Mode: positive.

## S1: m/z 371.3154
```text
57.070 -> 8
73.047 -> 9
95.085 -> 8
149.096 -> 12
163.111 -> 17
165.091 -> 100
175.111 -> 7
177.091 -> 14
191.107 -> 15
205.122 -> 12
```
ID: Formula candidates: C22H43O4+ (score 0.80, explains 71%). Top candidate: [M+H]+ of C22H42O4. Under C22H43O4+: fragments: 175.111 C12H15O+, 165.091 C10H13O2+, 163.111 C11H15O+, 149.096 C10H13O+, 95.085 C7H11+, 57.070 C4H9+. Observed at 1306 s.

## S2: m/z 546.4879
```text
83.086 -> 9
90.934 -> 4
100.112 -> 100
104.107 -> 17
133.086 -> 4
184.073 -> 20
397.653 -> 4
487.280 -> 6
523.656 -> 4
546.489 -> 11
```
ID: Formula candidates: C35H64NO3+ (score 0.77, explains 56%). Top candidate: [M+H]+ of C35H63NO3. Under C35H64NO3+: fragments: 104.107 C5H14NO+, 100.112 C6H14N+, 83.086 C6H11+. Observed at 1306 s.

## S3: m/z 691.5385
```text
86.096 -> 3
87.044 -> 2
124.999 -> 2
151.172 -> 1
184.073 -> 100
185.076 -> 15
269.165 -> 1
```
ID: Likely formula C37H75N2O7P ([M+H]+, ion C37H76N2O7P+). Observed at 1307 s.
Peak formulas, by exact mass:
  m/z 184.073 C5H15NO4P+

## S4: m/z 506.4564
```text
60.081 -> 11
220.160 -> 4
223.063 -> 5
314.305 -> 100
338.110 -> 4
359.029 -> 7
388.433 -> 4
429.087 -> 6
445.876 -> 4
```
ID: Best ion formula, uncertain: C32H60NO3+. Observed at 1307 s.
Peak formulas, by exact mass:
  m/z 314.305 C19H40NO2+
  m/z 60.081 C3H10N+

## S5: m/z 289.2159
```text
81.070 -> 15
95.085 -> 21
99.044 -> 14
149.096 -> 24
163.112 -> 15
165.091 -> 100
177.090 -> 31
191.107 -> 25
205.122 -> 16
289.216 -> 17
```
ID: Best ion formula, uncertain: C19H29O2+. Observed at 1307 s.
Peak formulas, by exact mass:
  m/z 289.216 C19H29O2+ precursor
  m/z 205.122 C13H17O2+
  m/z 191.107 C12H15O2+
  m/z 177.090 C11H13O2+
  m/z 165.091 C10H13O2+
  m/z 163.112 C11H15O+
  m/z 149.096 C10H13O+
  m/z 99.044 C5H7O2+
  m/z 95.085 C7H11+
  m/z 81.070 C6H9+

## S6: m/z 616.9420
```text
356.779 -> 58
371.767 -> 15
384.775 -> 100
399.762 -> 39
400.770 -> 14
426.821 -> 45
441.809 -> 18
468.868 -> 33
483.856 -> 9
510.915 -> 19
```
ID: Likely inorganic or metal-containing ion. Observed at 1307 s.

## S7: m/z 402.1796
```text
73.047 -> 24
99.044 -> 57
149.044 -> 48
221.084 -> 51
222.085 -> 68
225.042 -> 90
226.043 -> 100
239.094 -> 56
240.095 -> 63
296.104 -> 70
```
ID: Low-mass fragments fit 149.044 C5H9O5+, 99.044 C5H7O2+. Observed at 1308 s.

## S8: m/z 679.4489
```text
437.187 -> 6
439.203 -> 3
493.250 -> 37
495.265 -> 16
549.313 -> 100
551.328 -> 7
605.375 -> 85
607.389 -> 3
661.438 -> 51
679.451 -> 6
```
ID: Likely formula C42H63O5P ([M+H]+, ion C42H64O5P+). This scan alone may not settle the call. Observed at 1309 s.
Peak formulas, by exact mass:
  m/z 679.451 C42H64O5P+ precursor
  m/z 661.438 C42H62O4P+
  m/z 605.375 C38H54O4P+
  m/z 551.328 C34H48O4P+
  m/z 549.313 C34H46O4P+
  m/z 495.265 C30H40O4P+
  m/z 493.250 C30H38O4P+
  m/z 437.187 C26H30O4P+
Candidates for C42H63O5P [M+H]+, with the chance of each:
  CC(C)(C)c1ccc(OP(=O)(Oc2ccc(C(C)(C)C)cc2C(C)(C)C)Oc2ccc(C(C)(C)CO)cc2C(C)(C)C)c(C(C)(C)C)c1 (in silico) 11%
  something else 89%

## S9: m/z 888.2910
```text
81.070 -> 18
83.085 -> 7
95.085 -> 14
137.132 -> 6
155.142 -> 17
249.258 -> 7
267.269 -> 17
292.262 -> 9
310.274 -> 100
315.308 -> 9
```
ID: Low-mass fragments fit 155.142 C10H19O+, 137.132 C10H17+, 95.085 C7H11+, 83.085 C6H11+, 81.070 C6H9+. Observed at 1310 s.

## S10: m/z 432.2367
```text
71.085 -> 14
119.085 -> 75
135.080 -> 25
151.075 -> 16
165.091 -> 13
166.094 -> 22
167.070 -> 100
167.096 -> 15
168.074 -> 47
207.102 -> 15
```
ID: Low-mass fragments fit 167.070 C9H11O3+, 165.091 C10H13O2+, 151.075 C9H11O2+, 135.080 C9H11O+, 119.085 C9H11+, 71.085 C5H11+. Observed at 1310 s.

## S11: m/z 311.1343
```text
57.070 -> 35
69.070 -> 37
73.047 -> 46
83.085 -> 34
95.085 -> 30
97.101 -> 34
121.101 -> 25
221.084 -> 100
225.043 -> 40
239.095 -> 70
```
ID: Likely metal adduct ion. Observed at 1311 s.

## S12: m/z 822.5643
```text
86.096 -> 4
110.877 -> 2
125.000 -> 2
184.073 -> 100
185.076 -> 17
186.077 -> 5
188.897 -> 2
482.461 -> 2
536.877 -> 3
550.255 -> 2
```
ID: Likely the lipid PC 38:6;O (C46H80NO9P, [M+H]+). Observed at 1311 s.
Peak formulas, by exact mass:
  m/z 184.073 C5H15NO4P+
  m/z 86.096 C5H12N+

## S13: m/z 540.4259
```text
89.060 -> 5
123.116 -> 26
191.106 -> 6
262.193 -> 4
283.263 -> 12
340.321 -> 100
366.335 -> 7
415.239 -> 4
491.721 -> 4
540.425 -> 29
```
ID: Likely formula C31H57NO6 ([M+H]+, ion C31H58NO6+). Observed at 1312 s.
Peak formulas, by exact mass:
  m/z 540.425 C31H58NO6+ precursor
  m/z 366.335 C23H44NO2+
  m/z 340.321 C21H42NO2+
  m/z 283.263 C18H35O2+
  m/z 191.106 C12H15O2+
  m/z 123.116 C9H15+
Candidates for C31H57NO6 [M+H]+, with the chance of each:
  CCCCCCCCCCCCCCCC(=O)OCCN1C(C)(C)CC(OC(=O)CCC(=O)O)CC1(C)C (in silico) 22%
  something else 78%

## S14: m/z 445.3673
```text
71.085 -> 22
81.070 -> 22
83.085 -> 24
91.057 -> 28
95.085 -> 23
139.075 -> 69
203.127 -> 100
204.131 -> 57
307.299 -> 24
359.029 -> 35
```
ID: Low-mass fragments fit 95.085 C7H11+, 83.085 C6H11+, 81.070 C6H9+, 71.085 C5H11+. Observed at 1312 s.

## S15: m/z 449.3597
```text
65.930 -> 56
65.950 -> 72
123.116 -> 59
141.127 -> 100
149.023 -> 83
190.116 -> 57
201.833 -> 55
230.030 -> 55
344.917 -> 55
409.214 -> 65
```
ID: The ion is C26H50NaO4+. Another ion of the same compound would help confirm this. Much of the strong signal is not assigned to this ion. Observed at 1314 s.

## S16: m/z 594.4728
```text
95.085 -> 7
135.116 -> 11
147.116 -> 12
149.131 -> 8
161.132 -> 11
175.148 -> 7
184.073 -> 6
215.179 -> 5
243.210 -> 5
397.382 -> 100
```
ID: Likely Daucosterol, CCC(CCC(C)C1CCC2C3CC=C4CC(OC5OC(CO)C(O)C(O)C5O)CCC4(C)C3CCC12C)C(C)C or a close isomer (C35H60O6, [M+NH4]+). Observed at 1314 s.
Peak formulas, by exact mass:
  m/z 397.382 C29H49+
  m/z 243.210 C18H27+
  m/z 215.179 C16H23+
  m/z 175.148 C13H19+
  m/z 161.132 C12H17+
  m/z 149.131 C11H17+
  m/z 147.116 C11H15+
  m/z 135.116 C10H15+
  m/z 95.085 C7H11+
Candidates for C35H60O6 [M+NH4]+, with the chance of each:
  Daucosterol, CCC(CCC(C)C1CCC2C3CC=C4CC(OC5OC(CO)C(O)C(O)C5O)CCC4(C)C3CCC12C)C(C)C 44%
  CCC(CCC(C)C1CCC2C3CC=C4CC(OC5C(O)C(O)OC(CO)C5O)CCC4(C)C3CCC12C)C(C)C 5%
  CCC(CCC(C)C1CCC2(C)C3CC=C4CC(OC5OC(CO)C(O)C(O)C5O)CCC4C3CCC12C)C(C)C 4%
  something else 47%

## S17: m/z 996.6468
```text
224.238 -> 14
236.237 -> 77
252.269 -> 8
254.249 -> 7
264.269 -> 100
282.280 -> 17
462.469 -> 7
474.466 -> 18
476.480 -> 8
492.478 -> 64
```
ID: The ion is C50H94NO18+. Observed at 1314 s.

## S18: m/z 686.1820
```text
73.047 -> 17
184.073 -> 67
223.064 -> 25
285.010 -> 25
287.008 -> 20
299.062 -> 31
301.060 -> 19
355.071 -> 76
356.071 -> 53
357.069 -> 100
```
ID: Likely siloxane background ion. This scan alone may not settle the call. Observed at 1315 s.

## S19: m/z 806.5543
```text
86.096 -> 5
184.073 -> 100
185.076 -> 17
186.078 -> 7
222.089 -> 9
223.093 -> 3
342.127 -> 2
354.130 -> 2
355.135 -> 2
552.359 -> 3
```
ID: Likely formula C42H80NO11P ([M+H]+, ion C42H81NO11P+). Observed at 1315 s.
Peak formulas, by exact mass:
  m/z 222.089 C8H17NO4P+
  m/z 184.073 C5H15NO4P+
  m/z 86.096 C5H12N+

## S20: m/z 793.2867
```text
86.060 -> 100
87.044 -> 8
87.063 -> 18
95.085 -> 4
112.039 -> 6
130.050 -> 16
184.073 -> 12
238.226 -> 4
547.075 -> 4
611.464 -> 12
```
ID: Low-mass fragments fit 130.050 C5H8NO3+, 112.039 C5H6NO2+, 87.044 C4H7O2+, 86.060 C4H8NO+. Observed at 1317 s.

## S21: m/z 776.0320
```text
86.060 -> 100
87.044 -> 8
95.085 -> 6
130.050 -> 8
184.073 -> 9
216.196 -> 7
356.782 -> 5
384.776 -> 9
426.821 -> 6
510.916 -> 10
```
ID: Low-mass fragments fit 130.050 C5H8NO3+, 95.085 C7H11+, 87.044 C4H7O2+, 86.060 C4H8NO+. Observed at 1317 s.

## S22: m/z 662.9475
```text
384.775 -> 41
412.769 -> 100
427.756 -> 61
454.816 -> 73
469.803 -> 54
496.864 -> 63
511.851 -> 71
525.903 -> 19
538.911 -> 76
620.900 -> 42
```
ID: Likely inorganic or metal-containing ion. Observed at 1318 s.

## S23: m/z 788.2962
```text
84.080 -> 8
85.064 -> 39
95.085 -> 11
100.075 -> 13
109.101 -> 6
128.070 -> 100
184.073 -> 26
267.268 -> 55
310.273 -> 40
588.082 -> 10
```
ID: Low-mass fragments fit 128.070 C6H10NO2+, 109.101 C8H13+, 100.075 C5H10NO+, 95.085 C7H11+, 85.064 C5H9O+, 84.080 C5H10N+. Observed at 1319 s.

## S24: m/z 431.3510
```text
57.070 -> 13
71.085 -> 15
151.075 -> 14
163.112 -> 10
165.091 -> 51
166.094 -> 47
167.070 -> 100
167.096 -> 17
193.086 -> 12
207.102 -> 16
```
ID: Best ion formula, uncertain: C28H47O3+. This scan alone may not settle the call. Observed at 1319 s.
Peak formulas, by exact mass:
  m/z 207.102 C12H15O3+
  m/z 193.086 C11H13O3+
  m/z 167.070 C9H11O3+
  m/z 165.091 C10H13O2+
  m/z 163.112 C11H15O+
  m/z 151.075 C9H11O2+
  m/z 71.085 C5H11+
  m/z 57.070 C4H9+

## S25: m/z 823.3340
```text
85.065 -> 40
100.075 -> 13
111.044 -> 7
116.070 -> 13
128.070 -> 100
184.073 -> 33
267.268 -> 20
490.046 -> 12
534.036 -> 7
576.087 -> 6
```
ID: Low-mass fragments fit 128.070 C6H10NO2+, 116.070 C5H10NO2+, 111.044 C6H7O2+, 100.075 C5H10NO+, 85.065 C5H9O+. Observed at 1320 s.

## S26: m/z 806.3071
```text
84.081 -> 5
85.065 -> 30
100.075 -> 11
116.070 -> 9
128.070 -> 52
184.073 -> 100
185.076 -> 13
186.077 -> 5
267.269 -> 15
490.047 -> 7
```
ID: Low-mass fragments fit 128.070 C6H10NO2+, 116.070 C5H10NO2+, 100.075 C5H10NO+, 85.065 C5H9O+, 84.081 C5H10N+. Observed at 1320 s.

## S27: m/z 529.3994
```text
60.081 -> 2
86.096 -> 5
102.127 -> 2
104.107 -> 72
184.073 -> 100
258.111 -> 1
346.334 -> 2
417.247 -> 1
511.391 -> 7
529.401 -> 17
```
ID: Formula candidates: C32H53N2O4+ (score 0.89, explains 83%). Under C32H53N2O4+: assigned ions: 104.107 C5H14NO+, 86.096 C5H12N+. Observed at 1320 s.

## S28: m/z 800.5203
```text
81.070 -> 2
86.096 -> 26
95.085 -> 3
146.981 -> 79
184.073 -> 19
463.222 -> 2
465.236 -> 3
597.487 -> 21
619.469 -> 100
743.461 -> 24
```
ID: Likely formula C44H76NO8P ([M+Na]+, ion C44H76NNaO8P+). Class: Glycerophospholipids. This scan alone may not settle the call. Observed at 1321 s.
Peak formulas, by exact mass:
  m/z 743.461 C41H69NaO8P+
  m/z 597.487 C39H65O4+
  m/z 146.981 C2H5NaO4P+
  m/z 86.096 C5H12N+

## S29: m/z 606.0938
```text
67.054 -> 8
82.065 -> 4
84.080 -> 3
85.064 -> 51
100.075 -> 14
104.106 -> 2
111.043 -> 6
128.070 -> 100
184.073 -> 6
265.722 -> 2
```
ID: Formula candidates: C22H24NO19+ (score 0.78, explains 90%). Under C22H24NO19+: fragments: 128.070 C6H10NO2+, 111.043 C6H7O2+, 100.075 C5H10NO+, 85.064 C5H9O+, 67.054 C5H7+. Observed at 1321 s.

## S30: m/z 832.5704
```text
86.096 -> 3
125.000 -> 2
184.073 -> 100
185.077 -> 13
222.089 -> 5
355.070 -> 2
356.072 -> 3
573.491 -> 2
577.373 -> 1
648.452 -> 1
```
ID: Best ion formula, uncertain: C44H83NO11P+. Observed at 1321 s.
Peak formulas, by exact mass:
  m/z 222.089 C8H17NO4P+
  m/z 184.073 C5H15NO4P+
Candidates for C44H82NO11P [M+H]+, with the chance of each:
  p-isopgf2-pc, CCCCCCCCCCCCCCCC(=O)OCC(COP(=O)([O-])OCC[N+](C)(C)C)OC(=O)CCCC=CCC1C(O)CC(O)C1C=CC(O)CCCCC 10%
  CCCCCCCCCCCCCCCC(=O)OC(COC(=O)CCCCCCC1C(O)CC(=O)C1C=CC(O)CCCCC)COP(=O)([O-])OCC[N+](C)(C)C 3%
  something else 87%

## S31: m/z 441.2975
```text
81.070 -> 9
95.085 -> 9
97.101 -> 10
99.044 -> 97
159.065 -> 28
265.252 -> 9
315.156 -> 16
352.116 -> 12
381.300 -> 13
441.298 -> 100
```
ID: Formula candidates: C21H46O7P+ (score 0.26, explains 70%). Low-mass fragments fit 159.065 C7H11O4+, 99.044 C5H7O2+, 97.101 C7H13+, 95.085 C7H11+, 81.070 C6H9+. Observed at 1321 s.

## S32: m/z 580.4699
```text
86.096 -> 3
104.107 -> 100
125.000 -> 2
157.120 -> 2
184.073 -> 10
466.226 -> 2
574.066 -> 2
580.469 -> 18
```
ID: Likely formula C31H66NO6P ([M+H]+, ion C31H67NO6P+). Class: Glycerophospholipids. Observed at 1323 s.
Peak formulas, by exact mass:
  m/z 580.469 C31H67NO6P+ precursor
  m/z 184.073 C5H15NO4P+
  m/z 104.107 C5H14NO+

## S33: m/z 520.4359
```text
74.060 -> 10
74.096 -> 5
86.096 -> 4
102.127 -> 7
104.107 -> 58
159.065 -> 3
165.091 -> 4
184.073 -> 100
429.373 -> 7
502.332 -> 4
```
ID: Low-mass fragments fit 104.107 C5H14NO+, 102.127 C6H16N+, 74.096 C4H12N+, 74.060 C3H8NO+. Often a marker: 104.107 (choline); isomers are possible. Observed at 1323 s.

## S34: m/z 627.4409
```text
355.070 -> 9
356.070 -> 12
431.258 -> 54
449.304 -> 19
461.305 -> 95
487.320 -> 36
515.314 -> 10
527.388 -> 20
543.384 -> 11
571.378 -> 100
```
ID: Mass differences fit C4H8 to 571.378. Observed at 1324 s.

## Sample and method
Source: Homo sapiens
MS platform: Orbitrap Eclipse
Preparation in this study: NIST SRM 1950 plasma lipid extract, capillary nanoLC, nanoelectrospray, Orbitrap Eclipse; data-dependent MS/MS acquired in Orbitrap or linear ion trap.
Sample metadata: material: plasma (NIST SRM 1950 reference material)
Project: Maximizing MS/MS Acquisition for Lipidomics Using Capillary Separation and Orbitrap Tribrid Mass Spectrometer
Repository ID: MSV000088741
